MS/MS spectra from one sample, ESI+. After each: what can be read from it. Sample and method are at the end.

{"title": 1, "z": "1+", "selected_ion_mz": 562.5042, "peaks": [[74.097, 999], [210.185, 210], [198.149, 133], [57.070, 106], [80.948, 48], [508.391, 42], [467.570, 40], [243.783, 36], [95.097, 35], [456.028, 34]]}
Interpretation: Formula candidates: C32H68NO6+ (score 0.64, explains 54%). Under C32H68NO6+: fragments: 210.185 C13H24NO+, 198.149 C11H20NO2+, 57.070 C4H9+. It comes off at 686 s.

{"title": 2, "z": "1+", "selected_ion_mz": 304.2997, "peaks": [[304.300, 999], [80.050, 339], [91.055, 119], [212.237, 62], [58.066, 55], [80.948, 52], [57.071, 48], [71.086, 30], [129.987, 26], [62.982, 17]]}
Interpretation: [M]+ of C21H38N; probably Benzododecinium, CCCCCCCCCCCC[N+](C)(C)Cc1ccccc1 or a near isomer. (p = 0.71). It comes off at 688 s.
Annotated peaks: 57.071: C4H9+; 58.066: C3H8N+; 71.086: C5H11+; 80.050: C5H6N+; 91.055: C7H7+; 212.237: C14H30N+ loss of C7H8; 304.300: C21H38N+ (precursor)
Possible structures for C21H38N [M]+ (probability): Benzododecinium, CCCCCCCCCCCC[N+](C)(C)Cc1ccccc1, p=0.71; Cetylpyridinium, CCCCCCCCCCCCCCCC[n+]1ccccc1, p=0.06; not listed, p=0.23

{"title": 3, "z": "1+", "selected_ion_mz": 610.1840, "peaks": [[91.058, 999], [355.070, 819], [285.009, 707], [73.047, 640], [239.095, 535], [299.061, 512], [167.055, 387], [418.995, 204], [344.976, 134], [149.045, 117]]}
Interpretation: Reads as siloxane background ion. (p = 0.95). It comes off at 690 s.

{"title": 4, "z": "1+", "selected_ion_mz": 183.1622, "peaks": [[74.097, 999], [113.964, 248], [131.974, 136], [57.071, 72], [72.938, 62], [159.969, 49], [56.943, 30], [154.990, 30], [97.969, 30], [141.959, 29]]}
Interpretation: Small ions: 74.097 C4H12N+. It comes off at 690 s.

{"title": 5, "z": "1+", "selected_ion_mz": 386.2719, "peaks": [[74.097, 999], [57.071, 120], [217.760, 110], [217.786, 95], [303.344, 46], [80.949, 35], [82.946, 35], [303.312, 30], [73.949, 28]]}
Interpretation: Small ions: 74.097 C4H12N+, 57.071 C4H9+. Formula candidates: C21H40NO3S+ (score 0.34, explains 46%). It comes off at 691 s.

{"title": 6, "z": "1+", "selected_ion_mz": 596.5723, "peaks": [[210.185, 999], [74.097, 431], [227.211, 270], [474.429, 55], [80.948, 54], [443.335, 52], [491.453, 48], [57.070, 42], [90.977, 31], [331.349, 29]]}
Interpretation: Small ions: 74.097 C4H12N+. Formula candidates: C36H74N3O3+ (score 0.12, explains 45%). It comes off at 694 s.

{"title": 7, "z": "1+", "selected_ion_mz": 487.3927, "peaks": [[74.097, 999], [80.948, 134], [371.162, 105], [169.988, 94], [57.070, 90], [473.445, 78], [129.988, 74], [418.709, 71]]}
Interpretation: Small ions: 74.097 C4H12N+, 57.070 C4H9+. Formula candidates: C27H55N2O3S+ (score 0.09, explains 50%). It comes off at 695 s.

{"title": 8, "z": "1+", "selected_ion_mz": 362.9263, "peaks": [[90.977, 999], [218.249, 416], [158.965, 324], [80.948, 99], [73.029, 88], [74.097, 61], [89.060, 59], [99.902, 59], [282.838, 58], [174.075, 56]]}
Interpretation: Reads as inorganic or metal-containing ion. (p = 0.80). It comes off at 703 s.

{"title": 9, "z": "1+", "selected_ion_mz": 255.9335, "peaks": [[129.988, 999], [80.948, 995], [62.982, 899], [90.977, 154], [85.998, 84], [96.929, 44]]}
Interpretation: Reads as inorganic or metal-containing ion. (p = 0.80). It comes off at 705 s.

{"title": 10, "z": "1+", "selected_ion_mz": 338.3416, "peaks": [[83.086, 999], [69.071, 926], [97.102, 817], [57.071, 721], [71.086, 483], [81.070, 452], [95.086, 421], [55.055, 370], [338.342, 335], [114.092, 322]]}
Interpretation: Likely formula C22H43NO ([M+H]+, ion C22H44NO+). Class: Fatty Acyls. (p = 0.93). It comes off at 705 s.
Annotated peaks: 55.055: C4H7+; 57.071: C4H9+; 69.071: C5H9+; 71.086: C5H11+; 81.070: C6H9+; 83.086: C6H11+; 95.086: C7H11+; 97.102: C7H13+; 114.092: C6H12NO+; 338.342: C22H44NO+ (precursor)

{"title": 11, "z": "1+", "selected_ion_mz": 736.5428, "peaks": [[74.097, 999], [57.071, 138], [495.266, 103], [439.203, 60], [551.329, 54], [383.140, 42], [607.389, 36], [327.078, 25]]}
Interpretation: Small ions: 74.097 C4H12N+, 57.071 C4H9+. It comes off at 710 s.

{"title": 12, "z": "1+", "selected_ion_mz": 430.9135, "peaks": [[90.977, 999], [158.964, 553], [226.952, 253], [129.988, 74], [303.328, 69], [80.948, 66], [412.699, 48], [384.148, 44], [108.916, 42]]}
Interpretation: Probably not a sample metabolite as such: salt cluster ion, C6H6O12Na7+. (p = 0.84). It comes off at 714 s.

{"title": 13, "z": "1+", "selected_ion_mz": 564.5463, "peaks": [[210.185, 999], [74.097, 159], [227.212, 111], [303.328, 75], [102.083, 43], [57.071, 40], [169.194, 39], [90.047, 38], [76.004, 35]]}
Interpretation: Small ions: 74.097 C4H12N+. Formula candidates: C35H70N3O2+ (score 0.09, explains 60%). It comes off at 715 s.

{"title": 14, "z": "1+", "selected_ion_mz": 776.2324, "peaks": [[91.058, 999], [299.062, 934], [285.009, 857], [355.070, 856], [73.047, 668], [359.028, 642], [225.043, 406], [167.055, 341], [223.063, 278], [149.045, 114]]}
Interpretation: Reads as siloxane background ion. (p = 0.95). It comes off at 717 s.

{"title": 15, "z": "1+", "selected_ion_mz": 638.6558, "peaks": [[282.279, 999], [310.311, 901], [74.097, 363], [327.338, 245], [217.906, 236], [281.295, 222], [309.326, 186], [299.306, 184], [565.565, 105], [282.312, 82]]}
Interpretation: Formula candidates: C40H84N3O2+ (score 0.54, explains 65%). Under C40H84N3O2+: fragments: 327.338 C20H43N2O+, 310.311 C20H40NO+, 299.306 C18H39N2O+, 282.279 C18H36NO+, 281.295 C18H37N2+, 74.097 C4H12N+. It comes off at 718 s.

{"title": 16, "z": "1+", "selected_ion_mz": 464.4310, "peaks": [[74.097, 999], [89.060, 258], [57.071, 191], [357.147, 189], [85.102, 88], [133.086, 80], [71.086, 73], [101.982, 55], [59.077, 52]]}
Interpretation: Composition C26H58NO5+; not identified further. Class: Organooxygen compounds. This scan alone may not settle the call. (p = 0.96). It comes off at 718 s.
Annotated peaks: 57.071: C4H9+; 71.086: C5H11+; 85.102: C6H13+

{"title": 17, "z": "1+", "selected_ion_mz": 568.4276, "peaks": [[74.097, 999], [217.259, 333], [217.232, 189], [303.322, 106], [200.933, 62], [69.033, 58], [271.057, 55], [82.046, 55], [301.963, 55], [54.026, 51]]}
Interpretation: Small ions: 74.097 C4H12N+, 69.033 C4H5O+. It comes off at 723 s.

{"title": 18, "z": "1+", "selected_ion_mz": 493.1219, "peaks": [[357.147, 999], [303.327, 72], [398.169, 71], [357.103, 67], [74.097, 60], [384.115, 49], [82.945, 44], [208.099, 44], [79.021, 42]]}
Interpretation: Formula candidates: C18H26N2O12P+ (score 0.10, explains 68%). It comes off at 725 s.

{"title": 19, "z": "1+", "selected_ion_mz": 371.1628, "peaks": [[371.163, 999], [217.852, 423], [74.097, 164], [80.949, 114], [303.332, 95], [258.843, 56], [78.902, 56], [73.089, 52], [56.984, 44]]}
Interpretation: Reads as siloxane background ion. This scan alone may not settle the call. (p = 0.93). It comes off at 727 s.

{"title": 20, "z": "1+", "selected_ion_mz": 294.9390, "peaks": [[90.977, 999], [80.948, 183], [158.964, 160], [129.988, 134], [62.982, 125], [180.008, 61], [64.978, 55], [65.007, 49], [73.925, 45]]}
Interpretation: Reads as inorganic or metal-containing ion. (p = 0.80). It comes off at 732 s.

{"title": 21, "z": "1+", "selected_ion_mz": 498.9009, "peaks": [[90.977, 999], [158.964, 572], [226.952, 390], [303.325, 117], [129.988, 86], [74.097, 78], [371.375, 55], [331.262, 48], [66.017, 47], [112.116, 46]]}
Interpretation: Probably not a sample metabolite as such: salt cluster ion, C7H3O10F6Na6+. (p = 0.96). It comes off at 734 s.

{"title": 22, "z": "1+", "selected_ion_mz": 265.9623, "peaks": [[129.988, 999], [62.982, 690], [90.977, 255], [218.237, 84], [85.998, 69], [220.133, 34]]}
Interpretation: Reads as inorganic or metal-containing ion. (p = 0.80). It comes off at 736 s.

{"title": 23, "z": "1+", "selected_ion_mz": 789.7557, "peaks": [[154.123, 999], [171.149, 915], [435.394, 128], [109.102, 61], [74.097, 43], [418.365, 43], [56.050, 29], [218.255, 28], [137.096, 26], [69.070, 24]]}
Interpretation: Small ions: 154.123 C9H16NO+, 109.102 C8H13+. It comes off at 742 s.

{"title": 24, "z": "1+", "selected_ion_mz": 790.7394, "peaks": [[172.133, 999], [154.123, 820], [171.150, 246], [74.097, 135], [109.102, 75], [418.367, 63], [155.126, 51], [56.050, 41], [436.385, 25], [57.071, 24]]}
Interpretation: Small ions: 172.133 C9H18NO2+, 171.150 C9H19N2O+, 154.123 C9H16NO+, 109.102 C8H13+, 74.097 C4H12N+. It comes off at 746 s.

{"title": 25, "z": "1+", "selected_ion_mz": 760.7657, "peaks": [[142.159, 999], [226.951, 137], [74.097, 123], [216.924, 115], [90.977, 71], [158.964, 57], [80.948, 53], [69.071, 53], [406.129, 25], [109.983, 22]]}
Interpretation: Small ions: 142.159 C9H20N+, 74.097 C4H12N+, 69.071 C5H9+. It comes off at 747 s.

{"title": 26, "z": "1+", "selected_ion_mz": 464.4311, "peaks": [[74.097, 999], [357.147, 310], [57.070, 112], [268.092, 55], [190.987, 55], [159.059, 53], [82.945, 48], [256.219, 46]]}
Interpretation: Small ions: 74.097 C4H12N+, 57.070 C4H9+. It comes off at 747 s.

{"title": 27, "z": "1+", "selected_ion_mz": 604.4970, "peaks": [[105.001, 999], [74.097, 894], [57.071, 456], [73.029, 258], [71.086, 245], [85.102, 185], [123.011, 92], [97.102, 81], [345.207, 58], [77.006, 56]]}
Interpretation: Tentative composition C34H70NO5S+. (p = 0.64). It comes off at 752 s.
Annotated peaks: 57.071: C4H9+; 71.086: C5H11+; 73.029: C3H5O2+; 77.006: C2H5OS+; 85.102: C6H13+; 97.102: C7H13+; 105.001: C3H5O2S+; 123.011: C3H7O3S+

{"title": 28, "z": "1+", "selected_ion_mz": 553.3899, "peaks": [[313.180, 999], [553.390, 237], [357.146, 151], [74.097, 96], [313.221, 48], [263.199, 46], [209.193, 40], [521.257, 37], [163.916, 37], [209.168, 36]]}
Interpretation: Composition C30H58NaO5S+; not identified further. This ion alone may not settle the call. It comes off at 753 s.

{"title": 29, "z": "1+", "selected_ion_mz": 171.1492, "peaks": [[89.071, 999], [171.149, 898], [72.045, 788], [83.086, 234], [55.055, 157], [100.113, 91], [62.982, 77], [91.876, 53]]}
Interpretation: Likely formula C9H18N2O ([M+H]+, ion C9H19N2O+). (p = 0.89). It comes off at 755 s.
Annotated peaks: 55.055: C4H7+; 72.045: C3H6NO+ loss of C6H13N; 83.086: C6H11+ loss of C3H8N2O; 89.071: C3H9N2O+ loss of C6H10; 100.113: C6H14N+ loss of C3H5NO; 171.149: C9H19N2O+ (precursor)
Possible structures for C9H18N2O [M+H]+ (probability): 3-Cyclohexyl-1,1-dimethylurea, CN(C)C(=O)NC1CCCCC1, p=0.19; not listed, p=0.81

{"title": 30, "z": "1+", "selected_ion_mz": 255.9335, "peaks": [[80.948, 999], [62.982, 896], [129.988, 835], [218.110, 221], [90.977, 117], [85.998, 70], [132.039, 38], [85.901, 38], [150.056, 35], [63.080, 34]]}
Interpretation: Reads as inorganic or metal-containing ion. (p = 0.80). It comes off at 756 s.

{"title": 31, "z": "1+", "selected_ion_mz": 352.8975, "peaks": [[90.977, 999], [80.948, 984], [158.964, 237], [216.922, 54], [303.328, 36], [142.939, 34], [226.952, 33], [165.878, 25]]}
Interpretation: Reads as inorganic or metal-containing ion. (p = 0.80). It comes off at 758 s.

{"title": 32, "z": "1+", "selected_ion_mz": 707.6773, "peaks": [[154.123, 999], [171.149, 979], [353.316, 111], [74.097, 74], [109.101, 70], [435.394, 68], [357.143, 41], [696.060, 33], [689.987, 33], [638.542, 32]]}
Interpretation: Small ions: 171.149 C9H19N2O+, 154.123 C9H16NO+, 109.101 C8H13+, 74.097 C4H12N+. Formula candidates: C43H87N4O3+ (score 0.10, explains 72%). It comes off at 758 s.

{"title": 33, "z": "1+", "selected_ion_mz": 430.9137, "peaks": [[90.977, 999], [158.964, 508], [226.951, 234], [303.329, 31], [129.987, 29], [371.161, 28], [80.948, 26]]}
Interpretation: Probably not a sample metabolite as such: salt cluster ion, C6H6O12Na7+. (p = 0.84). It comes off at 758 s.

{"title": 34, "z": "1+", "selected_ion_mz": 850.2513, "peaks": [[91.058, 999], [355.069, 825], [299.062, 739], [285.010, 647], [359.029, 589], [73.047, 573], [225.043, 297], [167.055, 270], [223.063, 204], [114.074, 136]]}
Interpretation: Reads as siloxane background ion. (p = 0.95). It comes off at 760 s.

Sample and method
Source given for the study: environmental samples
Instrument: Q Exactive
Material: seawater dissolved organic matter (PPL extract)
Setting: shipboard incubation experiment
Method: LC-MS/MS positive mode, Q Exactive
Title: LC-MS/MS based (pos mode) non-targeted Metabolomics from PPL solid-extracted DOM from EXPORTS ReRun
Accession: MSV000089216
